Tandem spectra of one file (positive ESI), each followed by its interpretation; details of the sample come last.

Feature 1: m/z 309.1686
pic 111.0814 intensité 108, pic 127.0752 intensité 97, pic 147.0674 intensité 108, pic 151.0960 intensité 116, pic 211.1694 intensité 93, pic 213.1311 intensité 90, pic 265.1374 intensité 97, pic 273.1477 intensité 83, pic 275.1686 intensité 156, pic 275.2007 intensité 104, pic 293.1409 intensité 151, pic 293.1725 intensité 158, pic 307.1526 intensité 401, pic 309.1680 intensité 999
Tentative composition C15H26NaO5+. A better scan would help confirm this. It comes off at 3.4 min.

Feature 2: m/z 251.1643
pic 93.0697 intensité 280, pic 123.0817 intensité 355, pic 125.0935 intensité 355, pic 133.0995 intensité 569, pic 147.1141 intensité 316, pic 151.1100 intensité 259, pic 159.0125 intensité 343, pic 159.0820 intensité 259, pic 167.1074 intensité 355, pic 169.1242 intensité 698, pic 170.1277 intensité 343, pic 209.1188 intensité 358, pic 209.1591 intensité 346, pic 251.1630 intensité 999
Tentative composition C15H23O3+. A better scan would help confirm this. Much of the strong signal is not assigned to this ion. It comes off at 3.5 min.

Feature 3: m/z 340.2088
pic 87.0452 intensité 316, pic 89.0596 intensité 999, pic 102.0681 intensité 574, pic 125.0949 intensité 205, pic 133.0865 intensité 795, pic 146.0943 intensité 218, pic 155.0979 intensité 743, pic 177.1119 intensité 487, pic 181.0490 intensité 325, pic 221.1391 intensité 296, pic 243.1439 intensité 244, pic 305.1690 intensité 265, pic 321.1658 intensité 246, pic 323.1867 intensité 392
By mass alone: 133.0865 C6H13O3+, 89.0596 C4H9O2+. It comes off at 3.5 min.

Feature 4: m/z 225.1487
pic 123.0784 intensité 71, pic 125.0954 intensité 130 "C8H13O+ loss of C5H8O2", pic 127.0742 intensité 88, pic 137.0957 intensité 125 "C9H13O+ loss of C4H8O2", pic 141.0925 intensité 66, pic 149.0964 intensité 101 "C10H13O+ loss of C3H8O2", pic 165.0897 intensité 74, pic 167.1132 intensité 93, pic 169.1224 intensité 106 "C10H17O2+ loss of C3H4O", pic 207.1026 intensité 129, pic 207.1381 intensité 999 "C13H19O2+ loss of H2O", pic 208.1383 intensité 157, pic 209.1543 intensité 172, pic 225.1494 intensité 542 "C13H21O3+ (precursor)"
Ion C13H21O3+, likely [M+H]+ of C13H20O3; structure open. It comes off at 3.5 min.

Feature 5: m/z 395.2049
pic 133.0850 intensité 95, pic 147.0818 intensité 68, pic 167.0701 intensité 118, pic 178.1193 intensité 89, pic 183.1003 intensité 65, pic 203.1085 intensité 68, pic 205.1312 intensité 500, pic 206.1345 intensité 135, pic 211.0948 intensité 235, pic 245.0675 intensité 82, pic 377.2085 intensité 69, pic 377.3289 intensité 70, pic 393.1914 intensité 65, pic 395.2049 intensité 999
The ion is C19H32NaO7+. This ion alone may not settle the call. It comes off at 3.5 min.

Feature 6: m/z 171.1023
pic 83.0863 intensité 202 "C6H11+ loss of C3H4O3", pic 87.0447 intensité 66 "C4H7O2+ loss of C5H8O", pic 93.0708 intensité 141 "C7H9+ loss of C2H6O3", pic 97.1018 intensité 730 "C7H13+ loss of C2H2O3", pic 98.1072 intensité 109, pic 107.0852 intensité 213 "C8H11+ loss of CH2O2 + H2O", pic 125.0964 intensité 999 "C8H13O+ loss of CH2O2", pic 126.1002 intensité 131, pic 143.1095 intensité 121, pic 145.0755 intensité 77, pic 152.1247 intensité 74, pic 153.0930 intensité 195, pic 155.1069 intensité 124, pic 171.1021 intensité 255 "C9H15O3+ (precursor)"
The ion is C9H15O3+. A better scan would help confirm this. It comes off at 3.5 min.

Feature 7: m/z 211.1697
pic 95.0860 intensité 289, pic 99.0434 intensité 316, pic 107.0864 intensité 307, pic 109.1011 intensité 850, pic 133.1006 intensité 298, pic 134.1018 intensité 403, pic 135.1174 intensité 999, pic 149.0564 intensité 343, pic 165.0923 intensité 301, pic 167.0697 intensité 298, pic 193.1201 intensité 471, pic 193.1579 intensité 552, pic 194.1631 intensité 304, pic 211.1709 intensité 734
The ion is C13H23O2+. Possibly formed in the source. It comes off at 3.5 min.

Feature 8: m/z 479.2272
pic 107.0487 intensité 999 "C7H7O+", pic 108.0503 intensité 125, pic 133.0669 intensité 337, pic 137.0608 intensité 132 "C8H9O2+", pic 161.0944 intensité 140, pic 175.0794 intensité 126, pic 187.1122 intensité 438 "C13H15O+", pic 211.0750 intensité 112 "C14H11O2+", pic 279.1399 intensité 251, pic 281.1535 intensité 346 "C19H21O2+ loss of C6H14O7", pic 282.1586 intensité 129, pic 297.1492 intensité 364 "C19H21O3+ loss of C6H14O6", pic 299.1615 intensité 246, pic 317.1722 intensité 161
Tentative composition C25H35O9+. A better scan would help confirm this. It comes off at 3.5 min.
Possible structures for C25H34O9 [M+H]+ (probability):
OCC1OC(OC(CCc2ccc(O)cc2)CC(O)CCc2ccc(O)cc2)C(O)C(O)C1O (21%)
OCC1OC(OC(CCCCc2ccc(O)c(O)c2)CCc2ccc(O)cc2)C(O)C(O)C1O (3%)
OCC1OC(OC(CCc2ccc(O)cc2)C(O)CCCc2ccc(O)cc2)C(O)C(O)C1O (3%)
not listed (73%)

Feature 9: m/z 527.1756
pic 125.0640 intensité 39, pic 153.0552 intensité 46 "C8H9O3+", pic 155.0699 intensité 53 "C8H11O3+", pic 181.0495 intensité 999 "C9H9O4+", pic 182.0526 intensité 114, pic 185.0798 intensité 267 "C9H13O4+", pic 199.0598 intensité 187 "C9H11O5+", pic 267.1580 intensité 59 "C15H23O4+", pic 283.1493 intensité 51 "C22H19+", pic 301.1099 intensité 40, pic 308.1520 intensité 37, pic 325.0882 intensité 100, pic 343.1034 intensité 141 "C15H19O9+ loss of C9H12O4", pic 344.1117 intensité 41
Tentatively COc1cc(C(=O)OCC2OC(Oc3cc(OC)c(OC)c(OC)c3)C(O)C(O)C2O)cc(OC)c1O or a related isomer (C24H30O13, [M+H]+). Likely class: Tannins. It comes off at 3.6 min.
Possible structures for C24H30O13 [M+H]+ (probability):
COc1cc(C(=O)OCC2OC(Oc3cc(OC)c(OC)c(OC)c3)C(O)C(O)C2O)cc(OC)c1O (12%)
COc1cc(OC)c(OC2OC(COC(=O)c3cc(OC)c(O)c(OC)c3)C(O)C(O)C2O)c(OC)c1 (in silico) (4%)
not listed (84%)

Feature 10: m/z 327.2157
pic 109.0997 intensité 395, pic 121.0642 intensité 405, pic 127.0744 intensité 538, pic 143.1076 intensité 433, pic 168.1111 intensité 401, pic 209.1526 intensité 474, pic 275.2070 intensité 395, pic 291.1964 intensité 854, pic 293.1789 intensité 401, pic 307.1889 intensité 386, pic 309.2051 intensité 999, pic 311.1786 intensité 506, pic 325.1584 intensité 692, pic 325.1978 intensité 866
Tentative composition C18H31O5+. A better scan would help confirm this. It comes off at 3.6 min.

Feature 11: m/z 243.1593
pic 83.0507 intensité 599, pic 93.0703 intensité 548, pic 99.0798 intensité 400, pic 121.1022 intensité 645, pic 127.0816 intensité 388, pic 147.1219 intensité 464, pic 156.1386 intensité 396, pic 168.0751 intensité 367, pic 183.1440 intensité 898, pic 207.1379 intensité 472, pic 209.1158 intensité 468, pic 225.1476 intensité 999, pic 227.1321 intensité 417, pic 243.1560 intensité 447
Tentative composition C13H23O4+. Much of the strong signal is not assigned to this ion. It comes off at 3.6 min.

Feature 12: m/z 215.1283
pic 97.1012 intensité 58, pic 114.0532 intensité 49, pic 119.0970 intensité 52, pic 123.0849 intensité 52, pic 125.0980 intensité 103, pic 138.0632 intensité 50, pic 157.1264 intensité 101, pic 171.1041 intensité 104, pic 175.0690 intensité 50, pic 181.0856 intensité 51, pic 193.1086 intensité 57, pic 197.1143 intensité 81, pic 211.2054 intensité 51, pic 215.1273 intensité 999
Tentative composition C11H19O4+. A better scan would help confirm this. It comes off at 3.6 min.

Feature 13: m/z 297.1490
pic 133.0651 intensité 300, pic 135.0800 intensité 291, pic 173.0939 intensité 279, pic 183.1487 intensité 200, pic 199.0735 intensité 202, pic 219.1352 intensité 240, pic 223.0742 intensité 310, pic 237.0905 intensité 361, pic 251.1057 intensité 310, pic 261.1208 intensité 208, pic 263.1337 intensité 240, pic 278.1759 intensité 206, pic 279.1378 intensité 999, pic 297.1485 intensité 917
Ion C19H21O3+, likely [M+H]+ of C19H20O3; structure open. It comes off at 3.6 min.

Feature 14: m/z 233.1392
pic 107.0876 intensité 59, pic 125.0954 intensité 120 "C8H13O+ loss of C3H8O4", pic 171.1014 intensité 168 "C9H15O3+ loss of C2H6O2", pic 173.0962 intensité 65, pic 174.0552 intensité 55, pic 189.1100 intensité 136, pic 191.0696 intensité 68, pic 193.0063 intensité 55, pic 199.0798 intensité 63, pic 200.1105 intensité 57, pic 212.0886 intensité 67, pic 215.1282 intensité 999 "C11H19O4+ loss of H2O", pic 216.0665 intensité 58, pic 216.1308 intensité 100
Tentative composition C11H21O5+. It comes off at 3.6 min.

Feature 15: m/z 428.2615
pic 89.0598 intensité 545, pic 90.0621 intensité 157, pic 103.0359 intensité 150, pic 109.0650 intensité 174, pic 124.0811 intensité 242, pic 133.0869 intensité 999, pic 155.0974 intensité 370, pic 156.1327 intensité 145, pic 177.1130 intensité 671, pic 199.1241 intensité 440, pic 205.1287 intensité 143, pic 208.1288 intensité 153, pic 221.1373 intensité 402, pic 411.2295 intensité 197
By mass alone: 133.0869 C6H13O3+, 89.0598 C4H9O2+. It comes off at 3.6 min.

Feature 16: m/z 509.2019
pic 97.1022 intensité 47 "C7H13+", pic 109.0260 intensité 65, pic 181.0502 intensité 999 "C9H9O4+", pic 182.0526 intensité 182, pic 183.0503 intensité 51 "C5H11O7+", pic 199.0591 intensité 108 "C9H11O5+", pic 207.0683 intensité 45, pic 267.1602 intensité 64 "C15H23O4+", pic 309.1627 intensité 49 "C24H21+", pic 325.0905 intensité 132 "C15H17O8+ loss of C10H16O3", pic 325.1957 intensité 56, pic 327.1410 intensité 51, pic 343.1035 intensité 287 "C15H19O9+ loss of C10H14O2", pic 507.2598 intensité 97
Tentative composition C25H33O11+. It comes off at 3.6 min.

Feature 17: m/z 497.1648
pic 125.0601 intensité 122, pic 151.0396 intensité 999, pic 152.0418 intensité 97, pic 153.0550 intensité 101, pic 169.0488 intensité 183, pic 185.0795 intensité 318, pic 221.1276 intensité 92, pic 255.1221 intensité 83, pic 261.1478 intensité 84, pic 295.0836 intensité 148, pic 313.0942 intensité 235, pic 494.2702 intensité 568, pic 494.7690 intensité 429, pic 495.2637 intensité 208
Tentatively COc1cc(C(=O)OCC2OC(Oc3cc(OC)c(OC)c(OC)c3)C(O)C(O)C2O)ccc1O or a related isomer (C23H28O12, [M+H]+). It comes off at 3.7 min.

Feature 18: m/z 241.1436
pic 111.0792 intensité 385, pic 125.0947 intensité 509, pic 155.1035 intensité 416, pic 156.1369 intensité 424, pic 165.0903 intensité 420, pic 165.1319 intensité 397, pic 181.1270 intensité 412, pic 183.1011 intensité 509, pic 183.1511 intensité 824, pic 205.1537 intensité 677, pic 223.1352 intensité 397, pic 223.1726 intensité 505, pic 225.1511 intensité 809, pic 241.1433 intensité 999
Tentative composition C13H21O4+. Much of the strong signal is not assigned to this ion. It comes off at 3.7 min.

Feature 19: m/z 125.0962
pic 97.1017 intensité 463 "C7H13+ loss of CO", pic 107.0831 intensité 194, pic 110.0340 intensité 86, pic 110.0674 intensité 77, pic 125.0975 intensité 999 "C8H13O+ (precursor)"
Ion C8H13O+, likely [M+H]+ of C8H12O; structure open. It comes off at 3.7 min.
Possible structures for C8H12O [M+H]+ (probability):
2,3,4-trimethylcyclopent-2-en-1-one, CC1=C(C)C(C)CC1=O (14%)
2,2,4-trimethylcyclopent-3-en-1-one, CC1=CC(C)(C)C(=O)C1 (6%)
2,4,4-trimethylcyclopent-2-en-1-one, CC1=CC(C)(C)CC1=O (3%)
not listed (77%)

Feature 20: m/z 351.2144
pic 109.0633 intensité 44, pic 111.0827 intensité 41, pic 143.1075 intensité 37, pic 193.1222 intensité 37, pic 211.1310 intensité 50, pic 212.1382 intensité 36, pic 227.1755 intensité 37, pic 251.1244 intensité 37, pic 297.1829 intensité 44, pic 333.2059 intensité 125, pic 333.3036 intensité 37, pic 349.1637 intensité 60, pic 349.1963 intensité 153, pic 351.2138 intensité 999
Mass differences fit 3 H2O to 297.1829. By mass alone: 143.1075 C8H15O2+. It comes off at 3.7 min.

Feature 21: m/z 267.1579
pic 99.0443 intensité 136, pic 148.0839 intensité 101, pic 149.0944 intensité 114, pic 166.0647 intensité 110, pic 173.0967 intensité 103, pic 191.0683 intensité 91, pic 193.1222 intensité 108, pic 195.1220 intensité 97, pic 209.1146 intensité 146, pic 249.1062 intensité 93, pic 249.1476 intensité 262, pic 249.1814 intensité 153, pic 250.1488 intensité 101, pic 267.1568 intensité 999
Mass differences fit H2O to 249.1476. It comes off at 3.7 min.

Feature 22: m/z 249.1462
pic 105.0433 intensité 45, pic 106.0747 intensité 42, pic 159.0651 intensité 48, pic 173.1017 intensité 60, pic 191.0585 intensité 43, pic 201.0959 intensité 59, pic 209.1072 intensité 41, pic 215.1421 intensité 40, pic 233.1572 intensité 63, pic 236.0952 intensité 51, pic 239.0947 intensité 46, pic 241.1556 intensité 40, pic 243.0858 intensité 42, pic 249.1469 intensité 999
Tentative composition C13H22NaO3+. A better scan would help confirm this. It comes off at 3.8 min.

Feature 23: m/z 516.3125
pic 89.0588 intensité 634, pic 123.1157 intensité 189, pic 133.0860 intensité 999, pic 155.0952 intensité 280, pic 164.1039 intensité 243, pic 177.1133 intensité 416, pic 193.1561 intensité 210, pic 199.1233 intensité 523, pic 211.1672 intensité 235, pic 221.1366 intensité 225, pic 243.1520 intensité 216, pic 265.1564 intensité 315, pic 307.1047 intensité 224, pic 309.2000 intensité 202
By mass alone: 89.0588 C4H9O2+. It comes off at 3.8 min.

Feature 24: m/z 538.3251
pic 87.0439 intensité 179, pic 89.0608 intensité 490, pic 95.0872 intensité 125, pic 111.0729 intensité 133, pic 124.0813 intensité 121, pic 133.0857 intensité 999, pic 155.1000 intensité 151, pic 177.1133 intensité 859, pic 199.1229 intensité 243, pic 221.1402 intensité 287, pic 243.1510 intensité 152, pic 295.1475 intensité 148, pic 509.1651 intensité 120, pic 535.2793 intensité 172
By mass alone: 89.0608 C4H9O2+, 87.0439 C4H7O2+. It comes off at 3.8 min.

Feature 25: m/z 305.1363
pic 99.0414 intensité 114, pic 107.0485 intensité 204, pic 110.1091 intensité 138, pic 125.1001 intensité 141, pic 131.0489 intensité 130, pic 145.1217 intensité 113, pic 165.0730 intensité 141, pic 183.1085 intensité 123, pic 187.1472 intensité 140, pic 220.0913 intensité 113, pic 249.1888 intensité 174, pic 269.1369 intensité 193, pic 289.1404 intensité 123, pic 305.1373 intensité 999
Tentative composition C15H22NaO5+. It comes off at 3.8 min.

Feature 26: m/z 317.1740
pic 107.0494 intensité 999 "C7H7O+", pic 108.0523 intensité 69, pic 127.0780 intensité 70, pic 133.0659 intensité 267 "C9H9O+ loss of C10H16O3", pic 137.0723 intensité 71, pic 145.0683 intensité 70, pic 147.0802 intensité 163 "C10H11O+ loss of C9H14O3", pic 151.0787 intensité 81, pic 187.1138 intensité 250, pic 188.1125 intensité 69, pic 189.1111 intensité 77 "C9H17O4+ loss of C10H8", pic 281.1527 intensité 177 "C19H21O2+ loss of 2 H2O", pic 301.2037 intensité 68, pic 315.2103 intensité 76
Tentative composition C19H25O4+. It comes off at 3.8 min.

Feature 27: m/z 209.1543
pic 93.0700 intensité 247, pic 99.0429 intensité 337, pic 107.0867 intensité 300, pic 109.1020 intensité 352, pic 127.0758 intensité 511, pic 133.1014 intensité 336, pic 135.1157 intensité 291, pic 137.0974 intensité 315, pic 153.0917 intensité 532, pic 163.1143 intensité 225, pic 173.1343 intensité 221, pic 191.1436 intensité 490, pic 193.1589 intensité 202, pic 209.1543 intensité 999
Ion C13H21O2+, likely [M+H]+ of C13H20O2; structure open. It comes off at 3.8 min.

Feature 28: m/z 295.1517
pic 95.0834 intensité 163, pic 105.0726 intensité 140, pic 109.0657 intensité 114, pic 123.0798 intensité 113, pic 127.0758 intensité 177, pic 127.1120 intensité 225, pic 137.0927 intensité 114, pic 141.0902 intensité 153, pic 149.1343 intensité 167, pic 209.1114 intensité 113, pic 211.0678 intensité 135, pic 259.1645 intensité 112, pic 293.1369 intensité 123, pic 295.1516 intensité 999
Tentative composition C14H24NaO5+. This ion alone may not settle the call. It comes off at 3.9 min.

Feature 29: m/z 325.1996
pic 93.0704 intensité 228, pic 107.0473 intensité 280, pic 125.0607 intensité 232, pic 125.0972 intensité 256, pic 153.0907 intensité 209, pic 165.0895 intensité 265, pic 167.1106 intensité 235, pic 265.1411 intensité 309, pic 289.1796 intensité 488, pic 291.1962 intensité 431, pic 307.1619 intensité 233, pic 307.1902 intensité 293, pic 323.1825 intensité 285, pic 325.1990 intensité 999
Tentative composition C18H29O5+. A better scan would help confirm this. It comes off at 3.9 min.

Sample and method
Listed for the study as a whole: Homo sapiens, environmental samples
Instrument: maXis
Preparation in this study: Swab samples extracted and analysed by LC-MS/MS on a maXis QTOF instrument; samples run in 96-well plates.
Material: house wall surface
Study: Amazon skin and environmental samples
MassIVE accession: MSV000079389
